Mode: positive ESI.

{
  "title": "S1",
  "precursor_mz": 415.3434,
  "ms2": [[201.043, 25], [219.054, 29], [233.067, 2], [253.252, 15], [270.012, 2], [271.266, 8], [283.264, 10, "C18H35O2+ loss of C6H12O3"], [303.075, 3], [326.271, 2], [327.255, 1], [327.290, 100, "C20H39O3+ loss of C4H8O2"], [345.301, 28, "C20H41O4+ loss of C4H6O"], [362.327, 3], [377.065, 1], [395.074, 24], [395.169, 2], [395.278, 18], [395.320, 2], [415.338, 6, "C24H47O5+ precursor"]]
}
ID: Tentative composition C24H47O5+. This scan alone may not settle the call. Retention 3.2 min.

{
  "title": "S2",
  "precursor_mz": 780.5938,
  "ms2": [[146.983, 1], [184.073, 2, "C5H15NO4P+"], [294.316, 1], [307.302, 1], [337.273, 2, "C21H37O3+"], [339.290, 2, "C21H39O3+"], [361.272, 1], [389.305, 29, "C25H41O3+"], [392.293, 13, "C20H43NO4P+"], [466.332, 1], [512.313, 1, "C27H47NO6P+"], [565.553, 18], [575.497, 1], [587.049, 1], [597.484, 3, "C32H70O7P+ loss of C13H13N"], [601.520, 7, "C39H69O4+ loss of C6H14NO3P"], [605.520, 1], [619.532, 2], [622.622, 2], [636.557, 3], [639.574, 10, "C43H75O3+ loss of C2H8NO4P"], [640.578, 1], [640.622, 2], [706.575, 15], [721.476, 3], [721.500, 1], [778.138, 1], [780.587, 100, "C45H83NO7P+ precursor"]]
}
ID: Tentative composition C45H83NO7P+. Likely class: Glycerophospholipids. Retention 7.7 min.

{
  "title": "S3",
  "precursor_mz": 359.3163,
  "ms2": [[55.058, 3], [57.074, 16], [67.057, 6], [69.072, 5], [71.088, 18], [75.046, 1], [81.072, 12], [83.087, 8], [85.103, 15], [95.087, 21], [97.102, 11], [99.118, 3], [109.102, 14, "C8H13+"], [111.118, 6, "C8H15+"], [113.133, 2], [123.117, 8, "C9H15+"], [125.133, 2], [127.149, 1], [137.133, 6, "C10H17+"], [151.148, 3], [153.163, 1], [165.164, 2], [167.179, 1], [179.179, 2], [193.195, 2], [249.258, 10, "C18H33+ loss of C3H10O4"], [267.269, 44, "C18H35O+ loss of C3H8O3"], [285.280, 29, "C18H37O2+ loss of C3H6O2"], [340.235, 4], [341.305, 100, "C21H41O3+ loss of H2O"], [342.085, 3], [359.315, 27, "C21H43O4+ precursor"]]
}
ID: Probably MG 18:0, C21H42O4, as [M+H]+. Retention 3.6 min.

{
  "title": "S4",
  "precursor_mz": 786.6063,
  "ms2": [[152.993, 1], [166.095, 1], [184.074, 23, "C5H15NO4P+"], [195.036, 100], [237.083, 95], [413.120, 2], [431.116, 7], [786.600, 79, "C44H85NO8P+ precursor"]]
}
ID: Tentative composition C44H85NO8P+. This scan alone may not settle the call. Retention 10.2 min.

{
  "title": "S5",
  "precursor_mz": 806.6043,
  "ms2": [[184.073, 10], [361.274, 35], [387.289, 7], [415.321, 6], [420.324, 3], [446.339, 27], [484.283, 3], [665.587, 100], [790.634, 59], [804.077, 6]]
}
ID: The ion is C47H85NO7P+. Retention 7.8 min.

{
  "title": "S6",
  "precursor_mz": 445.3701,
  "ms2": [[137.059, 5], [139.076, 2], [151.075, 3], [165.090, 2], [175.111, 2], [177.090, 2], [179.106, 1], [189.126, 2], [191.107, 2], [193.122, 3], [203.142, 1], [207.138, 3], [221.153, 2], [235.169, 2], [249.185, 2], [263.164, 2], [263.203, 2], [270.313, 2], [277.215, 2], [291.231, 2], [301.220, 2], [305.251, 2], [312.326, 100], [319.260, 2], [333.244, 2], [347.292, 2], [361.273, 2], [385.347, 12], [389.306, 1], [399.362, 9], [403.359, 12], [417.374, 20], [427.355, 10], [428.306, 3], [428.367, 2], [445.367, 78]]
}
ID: The ion is C29H49O3+. This scan alone may not settle the call. Retention 4.9 min.

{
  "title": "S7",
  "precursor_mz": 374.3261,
  "ms2": [[55.058, 2], [57.073, 1], [67.057, 2], [69.073, 3], [81.072, 3], [83.088, 2], [95.086, 3], [97.101, 2], [109.102, 2], [121.101, 2], [135.117, 6, "C10H15+"], [137.132, 1], [149.132, 6, "C11H17+"], [151.147, 2], [153.128, 1], [163.149, 3], [165.165, 2], [171.139, 1], [177.163, 3], [181.158, 1], [191.180, 1], [247.242, 27, "C18H31+ loss of C3H13NO4"], [265.253, 75, "C18H33O+ loss of C3H11NO3"], [283.262, 10], [309.039, 2], [339.290, 81, "C21H39O3+ loss of H2O + NH3"], [357.300, 79, "C21H41O4+ loss of NH3"], [367.099, 1], [367.135, 1], [367.283, 100], [374.327, 10, "C21H44NO4+ precursor"]]
}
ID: The ion is C21H44NO4+. Likely class: Glycerolipids. Retention 3.1 min.

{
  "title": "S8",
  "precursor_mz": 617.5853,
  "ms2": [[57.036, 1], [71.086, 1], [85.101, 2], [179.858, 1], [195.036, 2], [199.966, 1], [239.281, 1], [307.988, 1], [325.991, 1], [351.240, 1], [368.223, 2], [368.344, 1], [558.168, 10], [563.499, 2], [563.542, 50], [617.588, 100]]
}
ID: Tentative formulas, best first: C41H77O3+ (score 0.23, explains 37%). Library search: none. Retention 10.9 min.

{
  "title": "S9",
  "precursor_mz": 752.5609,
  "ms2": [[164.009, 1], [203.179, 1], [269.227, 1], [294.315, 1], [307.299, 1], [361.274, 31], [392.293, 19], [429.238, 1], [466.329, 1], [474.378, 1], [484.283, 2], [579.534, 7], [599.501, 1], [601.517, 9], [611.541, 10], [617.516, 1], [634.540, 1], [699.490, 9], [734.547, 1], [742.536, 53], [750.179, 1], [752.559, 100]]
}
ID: The ion is C43H79NO7P+. Retention 7.3 min.

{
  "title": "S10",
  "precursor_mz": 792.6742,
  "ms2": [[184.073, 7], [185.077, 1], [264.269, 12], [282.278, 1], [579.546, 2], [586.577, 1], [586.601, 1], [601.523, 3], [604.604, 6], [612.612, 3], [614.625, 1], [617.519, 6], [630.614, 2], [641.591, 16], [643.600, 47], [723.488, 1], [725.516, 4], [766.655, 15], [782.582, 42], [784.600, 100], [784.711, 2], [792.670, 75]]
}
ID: Tentative composition C48H90NO7+. Retention 7.9 min.

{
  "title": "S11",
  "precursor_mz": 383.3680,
  "ms2": [[81.071, 2], [93.070, 1, "C7H9+"], [95.086, 3, "C7H11+"], [97.102, 1, "C7H13+"], [105.070, 1, "C8H9+"], [107.086, 1, "C8H11+"], [109.101, 3, "C8H13+"], [119.085, 1], [121.102, 1, "C9H13+"], [123.117, 1, "C9H15+"], [133.101, 2, "C10H13+"], [135.117, 5, "C10H15+"], [147.117, 10, "C11H15+"], [149.132, 5], [159.116, 1, "C12H15+"], [161.132, 11, "C12H17+"], [163.148, 2, "C12H19+"], [175.148, 6, "C13H19+"], [187.148, 1, "C14H19+ loss of C14H28"], [189.163, 3, "C14H21+ loss of C14H26"], [201.164, 2, "C15H21+ loss of C13H26"], [203.179, 3, "C15H23+ loss of C13H24"], [215.179, 4, "C16H23+ loss of C12H24"], [217.195, 2, "C16H25+ loss of C12H22"], [229.195, 3, "C17H25+ loss of C11H22"], [233.226, 2, "C17H29+ loss of C11H18"], [243.211, 5, "C18H27+ loss of C10H20"], [247.241, 2], [257.227, 4, "C19H29+ loss of C9H18"], [261.258, 2, "C19H33+ loss of C9H14"], [273.258, 3, "C20H33+ loss of C8H14"], [287.274, 2, "C21H35+ loss of C7H12"], [299.273, 2, "C22H35+ loss of C6H12"], [301.289, 4, "C22H37+ loss of C6H10"], [313.288, 1], [383.367, 100, "C28H47+ precursor"]]
}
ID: The ion is C28H47+. Likely class: Steroids and steroid derivatives. Retention 10.8 min.
Candidates, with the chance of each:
Campesterol, CC(C)C(C)CCC(C)C1CCC2C3CC=C4CC(O)CCC4(C)C3CCC12C as [M+H-H2O]+, p=0.30
6alpha-hydroxycampestanol, CC(C)C(C)CCC(C)C1CCC2C3CC(O)C4CC(O)CCC4(C)C3CCC12C as [M+H-2H2O]+, p=0.04
none of these, p=0.66

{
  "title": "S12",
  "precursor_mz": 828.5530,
  "ms2": [[146.982, 1], [184.074, 3], [185.077, 1], [623.503, 2], [645.486, 17], [769.479, 19, "C43H71NaO8P+ loss of C3H9N"], [807.574, 5], [825.934, 1], [828.552, 100, "C46H80NNaO8P+ precursor"]]
}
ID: C46H80NNaO8P+; most likely C46H80NO8P as [M+Na]+. No structure assigned. Likely class: Glycerophospholipids. Retention 6.1 min.

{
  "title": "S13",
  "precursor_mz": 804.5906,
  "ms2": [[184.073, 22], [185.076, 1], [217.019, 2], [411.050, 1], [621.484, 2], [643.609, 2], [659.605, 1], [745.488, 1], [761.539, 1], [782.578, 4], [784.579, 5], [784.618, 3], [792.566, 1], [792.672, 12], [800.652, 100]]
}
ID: The ion is C45H84NNaO7P+. This ion alone may not settle the call. Some main peaks are unassigned, so the spectrum may be mixed. Retention 7.9 min.

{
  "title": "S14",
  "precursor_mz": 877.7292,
  "ms2": [[263.239, 1], [287.236, 2], [311.258, 1], [337.272, 1], [491.411, 2, "C31H55O4+"], [493.424, 4, "C31H57O4+"], [495.443, 12, "C31H59O4+"], [519.440, 15, "C33H59O4+"], [521.459, 2, "C33H61O4+"], [523.457, 1], [523.475, 1], [547.471, 3, "C35H63O4+"], [549.486, 2, "C35H65O4+"], [573.490, 2, "C37H65O4+"], [575.505, 8, "C37H67O4+"], [577.517, 6, "C37H69O4+"], [595.476, 1], [597.488, 13, "C39H65O4+"], [603.531, 2], [615.487, 1], [623.501, 1], [732.591, 1], [732.657, 1], [792.647, 1], [792.709, 39], [859.712, 3], [874.940, 1], [877.727, 100, "C57H97O6+ precursor"]]
}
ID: Tentative composition C57H97O6+. Likely class: Glycerolipids. Retention 9.9 min.

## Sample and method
Source: Mus musculus
Sample: method: QTOF positive mode; treatment: control diet (maternal); material: plasma; time: 10.4 months of age
Project: Metabolomics Workbench ST000779 - GNPS - Lipidomics pilot project for mice exposure to bisphenol A and high fat diets
